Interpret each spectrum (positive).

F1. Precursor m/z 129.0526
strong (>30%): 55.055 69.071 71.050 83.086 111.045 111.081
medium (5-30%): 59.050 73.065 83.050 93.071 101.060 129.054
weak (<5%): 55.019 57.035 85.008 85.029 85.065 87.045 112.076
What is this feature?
Composition C4H10NaO3+; not identified further. Another ion of the same compound would help confirm this. Much of the strong signal is not assigned to this ion. Retention time: 1053 s.

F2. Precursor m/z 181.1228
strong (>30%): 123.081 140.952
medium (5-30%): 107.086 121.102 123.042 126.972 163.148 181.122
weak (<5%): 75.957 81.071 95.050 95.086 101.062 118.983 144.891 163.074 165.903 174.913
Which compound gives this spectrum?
Composition C11H17O2+; not identified further. This scan alone may not settle the call. Retention time: 1062 s.
Peaks: m/z 95.086 C7H11+; m/z 107.086 C8H11+; m/z 121.102 C9H13+; m/z 181.122 C11H17O2+ precursor

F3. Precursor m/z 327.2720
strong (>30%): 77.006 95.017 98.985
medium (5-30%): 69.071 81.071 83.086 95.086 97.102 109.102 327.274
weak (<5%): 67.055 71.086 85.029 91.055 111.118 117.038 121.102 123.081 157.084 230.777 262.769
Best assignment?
By mass alone: 109.102 C8H13+, 97.102 C7H13+, 95.086 C7H11+, 83.086 C6H11+, 81.071 C6H9+, 69.071 C5H9+. Retention time: 1033 s.

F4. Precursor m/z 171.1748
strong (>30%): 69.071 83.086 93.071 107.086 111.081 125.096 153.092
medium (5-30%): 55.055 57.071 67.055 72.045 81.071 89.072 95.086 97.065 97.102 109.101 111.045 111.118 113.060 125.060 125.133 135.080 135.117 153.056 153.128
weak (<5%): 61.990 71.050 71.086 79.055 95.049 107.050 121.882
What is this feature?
C11H23O+; most likely C11H22O as [M+H]+. No structure assigned. Much of the strong signal is not assigned to this ion. Retention time: 1046 s.

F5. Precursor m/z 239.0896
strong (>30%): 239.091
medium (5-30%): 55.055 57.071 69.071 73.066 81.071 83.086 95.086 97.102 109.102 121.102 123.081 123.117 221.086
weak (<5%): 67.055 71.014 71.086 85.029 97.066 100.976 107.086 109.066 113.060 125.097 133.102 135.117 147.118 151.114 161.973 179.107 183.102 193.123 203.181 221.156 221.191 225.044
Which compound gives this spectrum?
C10H16NaO5+; most likely C10H16O5 as [M+Na]+. No structure assigned. Retention time: 1029 s.
Peaks: m/z 55.055 C4H7+; m/z 57.071 C4H9+; m/z 67.055 C5H7+; m/z 69.071 C5H9+; m/z 71.014 C3H3O2+; m/z 71.086 C5H11+; m/z 73.066 C4H9O+; m/z 81.071 C6H9+; m/z 83.086 C6H11+; m/z 85.029 C4H5O2+; m/z 95.086 C7H11+; m/z 97.066 C6H9O+; m/z 97.102 C7H13+; m/z 107.086 C8H11+; m/z 109.066 C7H9O+; m/z 109.102 C8H13+; m/z 113.060 C6H9O2+; m/z 121.102 C9H13+; m/z 125.097 C8H13O+; m/z 239.091 C10H16NaO5+ precursor

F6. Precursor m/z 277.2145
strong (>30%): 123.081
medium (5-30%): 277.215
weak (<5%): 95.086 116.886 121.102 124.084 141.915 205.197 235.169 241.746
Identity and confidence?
Ion formula probably C16H30NaO2+. Retention time: 1052 s.

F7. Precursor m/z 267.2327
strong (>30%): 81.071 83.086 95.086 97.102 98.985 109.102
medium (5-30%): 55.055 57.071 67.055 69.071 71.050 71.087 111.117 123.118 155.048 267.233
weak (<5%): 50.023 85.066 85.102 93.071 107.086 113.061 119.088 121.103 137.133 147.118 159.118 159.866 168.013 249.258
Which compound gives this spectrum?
C17H31O2+; most likely C17H30O2 as [M+H]+. No structure assigned. Retention time: 1040 s.
Peaks: m/z 55.055 C4H7+; m/z 57.071 C4H9+; m/z 67.055 C5H7+; m/z 69.071 C5H9+; m/z 71.050 C4H7O+; m/z 71.087 C5H11+; m/z 81.071 C6H9+; m/z 83.086 C6H11+; m/z 85.066 C5H9O+; m/z 85.102 C6H13+; m/z 95.086 C7H11+; m/z 97.102 C7H13+; m/z 107.086 C8H11+; m/z 109.102 C8H13+; m/z 111.117 C8H15+; m/z 121.103 C9H13+; m/z 123.118 C9H15+; m/z 137.133 C10H17+; m/z 267.233 C17H31O2+ precursor

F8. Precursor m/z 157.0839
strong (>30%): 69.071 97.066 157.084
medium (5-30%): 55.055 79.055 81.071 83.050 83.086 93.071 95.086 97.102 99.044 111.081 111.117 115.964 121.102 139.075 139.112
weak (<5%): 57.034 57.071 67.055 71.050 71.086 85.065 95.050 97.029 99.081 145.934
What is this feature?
Ion formula probably C6H14NaO3+. This scan alone may not settle the call. Retention time: 1049 s.

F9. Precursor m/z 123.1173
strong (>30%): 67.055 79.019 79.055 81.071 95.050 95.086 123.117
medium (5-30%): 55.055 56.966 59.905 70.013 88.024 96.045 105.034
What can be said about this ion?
Composition C9H15+; not identified further. This scan alone may not settle the call. Retention time: 1037 s.
Peaks: m/z 55.055 C4H7+; m/z 67.055 C5H7+; m/z 79.055 C6H7+; m/z 81.071 C6H9+; m/z 95.086 C7H11+; m/z 123.117 C9H15+ precursor

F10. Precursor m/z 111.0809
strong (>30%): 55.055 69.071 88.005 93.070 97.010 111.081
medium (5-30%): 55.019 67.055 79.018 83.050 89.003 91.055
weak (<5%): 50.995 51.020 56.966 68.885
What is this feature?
C7H11O+; most likely C7H10O as [M+H]+. No structure assigned. Retention time: 1037 s.

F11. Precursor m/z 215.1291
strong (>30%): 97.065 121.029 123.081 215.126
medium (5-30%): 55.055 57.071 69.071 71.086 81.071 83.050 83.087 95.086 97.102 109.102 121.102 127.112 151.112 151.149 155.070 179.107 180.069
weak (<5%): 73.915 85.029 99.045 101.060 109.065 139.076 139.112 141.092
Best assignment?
Losses from the precursor: C5H8O4 to 83.087, C6H10O4 to 69.071. By mass alone: 121.102 C9H13+, 109.102 C8H13+, 101.060 C5H9O2+, 97.102 C7H13+, 97.065 C6H9O+, 95.086 C7H11+, 85.029 C4H5O2+, 83.087 C6H11+, 83.050 C5H7O+, 81.071 C6H9+, 71.086 C5H11+, 69.071 C5H9+, 57.071 C4H9+, 55.055 C4H7+. Retention time: 1040 s.

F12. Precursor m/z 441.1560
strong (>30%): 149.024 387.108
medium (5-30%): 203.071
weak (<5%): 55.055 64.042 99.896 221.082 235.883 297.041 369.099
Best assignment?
Tentatively pharacine, O=C1OCCCCOC(=O)c2ccc(cc2)C(=O)OCCCCOC(=O)c2ccc1cc2 or a related isomer (C24H24O8, [M+H]+). Class: Benzene and substituted derivatives. Retention time: 1062 s.
Peaks: m/z 55.055 C4H7+; m/z 149.024 C8H5O3+; m/z 203.071 C12H11O3+; m/z 297.041 C16H9O6+; m/z 387.108 C20H19O8+
Chance of each structure for C24H24O8 [M+H]+: pharacine, O=C1OCCCCOC(=O)c2ccc(cc2)C(=O)OCCCCOC(=O)c2ccc1cc2 (0.40); O=C1OCCCCOC(=O)c2cccc(c2)C(=O)OCCCCOC(=O)c2cccc1c2 (in silico) (0.03); other (0.57)

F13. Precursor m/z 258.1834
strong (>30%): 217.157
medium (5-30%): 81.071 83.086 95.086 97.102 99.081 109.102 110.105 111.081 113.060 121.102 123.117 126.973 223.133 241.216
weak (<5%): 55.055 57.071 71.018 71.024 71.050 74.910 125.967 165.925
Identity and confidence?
By mass alone: 123.117 C9H15+, 121.102 C9H13+, 111.081 C7H11O+, 109.102 C8H13+, 99.081 C6H11O+, 97.102 C7H13+, 95.086 C7H11+, 83.086 C6H11+, 81.071 C6H9+. Retention time: 1045 s.

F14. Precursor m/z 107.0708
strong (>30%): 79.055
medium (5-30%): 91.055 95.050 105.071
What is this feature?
Composition C4H11O3+; not identified further. This scan alone may not settle the call. Much of the strong signal is not assigned to this ion. Retention time: 1038 s.

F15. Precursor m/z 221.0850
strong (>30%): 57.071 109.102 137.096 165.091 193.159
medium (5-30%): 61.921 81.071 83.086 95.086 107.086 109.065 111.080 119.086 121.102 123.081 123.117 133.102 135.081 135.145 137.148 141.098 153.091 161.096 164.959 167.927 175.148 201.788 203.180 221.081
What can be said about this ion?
By mass alone: 133.102 C10H13+, 119.086 C9H11+, 109.102 C8H13+, 107.086 C8H11+, 95.086 C7H11+, 83.086 C6H11+, 81.071 C6H9+, 57.071 C4H9+. Retention time: 1055 s.

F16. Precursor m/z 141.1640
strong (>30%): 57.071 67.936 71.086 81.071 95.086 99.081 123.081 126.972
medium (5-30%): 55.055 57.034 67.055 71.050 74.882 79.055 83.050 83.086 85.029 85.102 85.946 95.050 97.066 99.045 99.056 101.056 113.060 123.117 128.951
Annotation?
Composition C10H21+; not identified further. Much of the strong signal is not assigned to this ion. Retention time: 1038 s.

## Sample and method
Source given for the study: C57BL/6
MS platform: Q-Exactive
Study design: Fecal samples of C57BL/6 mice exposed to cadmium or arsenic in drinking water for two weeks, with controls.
Method: nanoLC Q-Exactive positive DDA
Study: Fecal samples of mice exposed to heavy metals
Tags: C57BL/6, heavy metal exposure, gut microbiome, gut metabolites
